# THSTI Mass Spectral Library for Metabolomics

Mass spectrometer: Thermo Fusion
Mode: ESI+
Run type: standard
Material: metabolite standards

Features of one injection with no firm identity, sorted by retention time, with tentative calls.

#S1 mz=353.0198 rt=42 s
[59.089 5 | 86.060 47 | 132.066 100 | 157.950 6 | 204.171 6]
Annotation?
No annotation.

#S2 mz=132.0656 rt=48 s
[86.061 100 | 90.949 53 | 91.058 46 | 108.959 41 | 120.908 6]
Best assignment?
Likely formula C5H9NO3 ([M+H]+, ion C5H10NO3+). Much of the strong signal is not assigned to this ion.

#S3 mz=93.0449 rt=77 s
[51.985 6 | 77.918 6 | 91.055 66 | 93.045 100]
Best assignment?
Composition C5H5N2+; not identified further. Possibly formed in the source.

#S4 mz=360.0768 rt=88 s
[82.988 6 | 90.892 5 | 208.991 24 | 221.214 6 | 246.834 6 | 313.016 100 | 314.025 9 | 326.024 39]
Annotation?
Unassigned.

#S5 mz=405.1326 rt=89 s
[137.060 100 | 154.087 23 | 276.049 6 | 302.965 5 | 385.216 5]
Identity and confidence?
Best ion formula, uncertain: C19H22ClN4O4+.
Peak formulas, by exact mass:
- m/z 154.087 C8H12NO2+

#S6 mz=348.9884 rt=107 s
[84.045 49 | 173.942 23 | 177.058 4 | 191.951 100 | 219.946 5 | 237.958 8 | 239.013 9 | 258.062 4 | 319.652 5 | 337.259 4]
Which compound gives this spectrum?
Likely inorganic or metal-containing ion.

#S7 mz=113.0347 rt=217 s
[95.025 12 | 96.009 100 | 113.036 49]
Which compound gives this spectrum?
Likely formula C4H4N2O2 ([M+H]+, ion C4H5N2O2+). A better scan would help confirm this.
Peak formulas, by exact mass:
- m/z 95.025 C4H3N2O+ (H2O lost)
- m/z 96.009 C4H2NO2+ (NH3 lost)
- m/z 113.036 C4H5N2O2+ precursor
Structure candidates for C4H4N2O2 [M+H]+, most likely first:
- Uracil, O=c1cc[nH]c(=O)[nH]1, p=0.43
- Cellocidin, NC(=O)C#CC(N)=O, p=0.06
- something else, p=0.51

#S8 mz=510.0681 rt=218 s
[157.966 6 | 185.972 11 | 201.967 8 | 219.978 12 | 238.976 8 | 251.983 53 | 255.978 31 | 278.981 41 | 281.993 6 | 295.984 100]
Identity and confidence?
Likely inorganic or metal-containing ion.
